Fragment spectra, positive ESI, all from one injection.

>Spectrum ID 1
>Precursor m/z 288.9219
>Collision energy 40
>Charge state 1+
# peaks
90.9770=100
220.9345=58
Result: Likely inorganic or metal-containing ion. This scan alone may not settle the call. Estimated probability 0.78. Retention time: 11.0 min.

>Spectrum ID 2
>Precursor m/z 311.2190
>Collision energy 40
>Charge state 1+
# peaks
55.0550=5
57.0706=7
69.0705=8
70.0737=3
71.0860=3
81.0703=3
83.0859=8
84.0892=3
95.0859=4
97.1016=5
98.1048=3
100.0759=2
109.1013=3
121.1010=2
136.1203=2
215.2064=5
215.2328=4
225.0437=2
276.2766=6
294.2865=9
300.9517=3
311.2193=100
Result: Ion formula probably C16H32NaO4+. The spectrum may be mixed. Retention time: 11.0 min.

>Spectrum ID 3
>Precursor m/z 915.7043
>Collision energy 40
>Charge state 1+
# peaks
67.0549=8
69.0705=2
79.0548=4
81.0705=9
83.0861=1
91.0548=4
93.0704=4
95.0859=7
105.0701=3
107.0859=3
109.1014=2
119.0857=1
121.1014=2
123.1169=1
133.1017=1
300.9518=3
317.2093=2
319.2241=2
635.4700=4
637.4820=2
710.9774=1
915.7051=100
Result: Likely formula C57H96O7 ([M+Na]+, ion C57H96NaO7+). Estimated probability 0.81. Retention time: 11.0 min.
Peak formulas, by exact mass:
67.0549 = C5H7+
69.0705 = C5H9+
79.0548 = C6H7+
81.0705 = C6H9+
83.0861 = C6H11+
91.0548 = C7H7+
93.0704 = C7H9+
95.0859 = C7H11+
105.0701 = C8H9+
107.0859 = C8H11+
109.1014 = C8H13+
119.0857 = C9H11+
121.1014 = C9H13+
123.1169 = C9H15+
133.1017 = C10H13+
317.2093 = C18H30NaO3+
319.2241 = C18H32NaO3+
635.4700 = C41H63O5+
915.7051 = precursor

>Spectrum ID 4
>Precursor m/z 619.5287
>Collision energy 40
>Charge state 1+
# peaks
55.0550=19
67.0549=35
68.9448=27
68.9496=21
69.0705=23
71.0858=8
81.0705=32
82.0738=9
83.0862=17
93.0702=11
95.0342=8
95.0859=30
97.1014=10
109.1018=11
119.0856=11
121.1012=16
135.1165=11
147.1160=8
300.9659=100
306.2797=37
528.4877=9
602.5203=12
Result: Ion formula probably C39H71O5+. This scan alone may not settle the call. Estimated probability 0.80. Retention time: 11.0 min.
Peak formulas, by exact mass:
55.0550 = C4H7+
67.0549 = C5H7+
69.0705 = C5H9+
71.0858 = C5H11+
81.0705 = C6H9+
83.0862 = C6H11+
93.0702 = C7H9+
95.0342 = C2H7O4+
95.0859 = C7H11+
97.1014 = C7H13+
109.1018 = C8H13+
119.0856 = C9H11+
121.1012 = C9H13+
135.1165 = C10H15+

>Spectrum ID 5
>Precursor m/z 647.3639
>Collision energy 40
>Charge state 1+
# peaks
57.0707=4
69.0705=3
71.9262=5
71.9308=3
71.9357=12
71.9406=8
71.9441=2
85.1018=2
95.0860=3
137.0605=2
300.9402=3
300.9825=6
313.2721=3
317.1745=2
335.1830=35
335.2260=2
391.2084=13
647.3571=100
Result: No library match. Formula: undetermined. Low-mass fragments fit 137.0605 C8H9O2+, 95.0860 C7H11+, 85.1018 C6H13+, 69.0705 C5H9+, 57.0707 C4H9+. The spectrum may be mixed. Retention time: 11.0 min.

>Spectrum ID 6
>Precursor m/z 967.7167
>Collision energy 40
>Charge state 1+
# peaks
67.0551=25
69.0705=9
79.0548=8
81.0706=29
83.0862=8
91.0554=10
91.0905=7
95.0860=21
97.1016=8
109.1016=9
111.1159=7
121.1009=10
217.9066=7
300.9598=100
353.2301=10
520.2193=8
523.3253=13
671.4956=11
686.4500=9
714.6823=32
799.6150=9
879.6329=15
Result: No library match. Formula: undetermined. Low-mass fragments fit 121.1009 C9H13+, 109.1016 C8H13+, 97.1016 C7H13+, 95.0860 C7H11+, 83.0862 C6H11+, 81.0706 C6H9+, 79.0548 C6H7+, 69.0705 C5H9+, 67.0551 C5H7+. Retention time: 11.0 min.

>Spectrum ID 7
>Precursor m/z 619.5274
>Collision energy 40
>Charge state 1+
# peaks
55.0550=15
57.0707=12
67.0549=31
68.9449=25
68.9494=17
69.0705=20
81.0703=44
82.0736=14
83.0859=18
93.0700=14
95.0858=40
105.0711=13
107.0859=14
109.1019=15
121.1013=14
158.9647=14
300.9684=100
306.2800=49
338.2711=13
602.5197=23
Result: Ion formula probably C39H71O5+. This scan alone may not settle the call. Some main peaks are unassigned, so the spectrum may be mixed. Retention time: 11.0 min.

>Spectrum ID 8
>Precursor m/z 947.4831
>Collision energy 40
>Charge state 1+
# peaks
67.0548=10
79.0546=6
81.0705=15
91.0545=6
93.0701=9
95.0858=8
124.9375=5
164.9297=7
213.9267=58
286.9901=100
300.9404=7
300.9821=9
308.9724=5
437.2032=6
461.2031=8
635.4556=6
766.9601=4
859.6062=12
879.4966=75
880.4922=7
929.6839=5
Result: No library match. Formula: undetermined. Low-mass fragments fit 95.0858 C7H11+, 93.0701 C7H9+, 91.0545 C7H7+, 81.0705 C6H9+, 79.0546 C6H7+, 67.0548 C5H7+. The spectrum may be mixed. Retention time: 11.0 min.

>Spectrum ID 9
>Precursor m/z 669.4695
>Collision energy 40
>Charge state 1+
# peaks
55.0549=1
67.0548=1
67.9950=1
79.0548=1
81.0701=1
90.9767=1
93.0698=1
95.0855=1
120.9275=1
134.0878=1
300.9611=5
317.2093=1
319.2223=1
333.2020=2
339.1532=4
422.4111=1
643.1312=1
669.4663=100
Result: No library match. Formula: undetermined. Low-mass fragments fit 95.0855 C7H11+, 93.0698 C7H9+, 81.0701 C6H9+, 79.0548 C6H7+, 67.0548 C5H7+, 55.0549 C4H7+. Retention time: 11.0 min.

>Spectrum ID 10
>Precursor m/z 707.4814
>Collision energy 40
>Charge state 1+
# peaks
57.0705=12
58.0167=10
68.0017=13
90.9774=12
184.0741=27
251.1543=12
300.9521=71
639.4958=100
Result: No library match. Formula candidates: C35H73NaO10P+ 0.19. Low-mass fragments fit 57.0705 C4H9+. Retention time: 11.0 min.

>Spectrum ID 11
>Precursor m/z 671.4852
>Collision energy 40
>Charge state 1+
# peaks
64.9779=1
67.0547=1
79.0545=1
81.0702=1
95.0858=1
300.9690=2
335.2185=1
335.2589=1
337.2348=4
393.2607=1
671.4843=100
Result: Ion formula probably C39H68NaO7+. Retention time: 11.0 min.
Peak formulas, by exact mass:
67.0547 = C5H7+
79.0545 = C6H7+
81.0702 = C6H9+
95.0858 = C7H11+
335.2589 = C21H35O3+
337.2348 = C18H34NaO4+
393.2607 = C21H38NaO5+
671.4843 = precursor

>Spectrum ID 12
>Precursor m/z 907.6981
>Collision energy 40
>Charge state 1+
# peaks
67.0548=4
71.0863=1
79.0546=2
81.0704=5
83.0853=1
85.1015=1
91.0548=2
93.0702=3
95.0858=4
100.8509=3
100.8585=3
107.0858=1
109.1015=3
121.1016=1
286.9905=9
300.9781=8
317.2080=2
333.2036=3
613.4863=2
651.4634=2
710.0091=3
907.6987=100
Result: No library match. Formula: undetermined. Low-mass fragments fit 121.1016 C9H13+, 109.1015 C8H13+, 107.0858 C8H11+, 95.0858 C7H11+, 93.0702 C7H9+, 91.0548 C7H7+, 85.1015 C6H13+, 83.0853 C6H11+, 81.0704 C6H9+, 79.0546 C6H7+, 71.0863 C5H11+, 67.0548 C5H7+. Often a marker: 91.0548 (benzyl or tropylium); isomers are possible. Retention time: 11.0 min.

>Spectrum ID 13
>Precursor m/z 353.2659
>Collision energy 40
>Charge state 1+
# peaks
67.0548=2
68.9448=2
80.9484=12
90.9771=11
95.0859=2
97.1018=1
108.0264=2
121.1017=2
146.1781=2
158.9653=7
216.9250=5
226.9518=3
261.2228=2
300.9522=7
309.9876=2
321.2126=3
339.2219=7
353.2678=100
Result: Ion formula probably C19H38NaO4+. This scan alone may not settle the call. Retention time: 11.0 min.

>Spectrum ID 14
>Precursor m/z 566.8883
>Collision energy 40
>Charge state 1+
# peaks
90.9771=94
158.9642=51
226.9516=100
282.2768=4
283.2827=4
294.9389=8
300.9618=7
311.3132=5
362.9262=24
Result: Likely inorganic or metal-containing ion. Estimated probability 0.80. Retention time: 11.0 min.

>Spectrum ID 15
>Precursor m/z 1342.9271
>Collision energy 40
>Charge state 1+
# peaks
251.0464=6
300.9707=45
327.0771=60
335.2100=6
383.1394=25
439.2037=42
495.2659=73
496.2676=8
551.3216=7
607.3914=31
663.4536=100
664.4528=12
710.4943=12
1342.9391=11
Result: Composition C84H130NO8P2+; not identified further. Class: Organic phosphoric acids and derivatives. This ion alone may not settle the call. Estimated probability 0.97. Retention time: 11.0 min.
Peak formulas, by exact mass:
327.0771 = C11H21O7P2+
383.1394 = C15H29O7P2+
1342.9391 = precursor

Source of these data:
Organism: Triticum aestivum
MS platform: Thermo Q Exactive HF-X Orbitrap
Extract: 80% methanol
Material: grain
Method: positive polarity, C18
Strain: Zhoumai 22
This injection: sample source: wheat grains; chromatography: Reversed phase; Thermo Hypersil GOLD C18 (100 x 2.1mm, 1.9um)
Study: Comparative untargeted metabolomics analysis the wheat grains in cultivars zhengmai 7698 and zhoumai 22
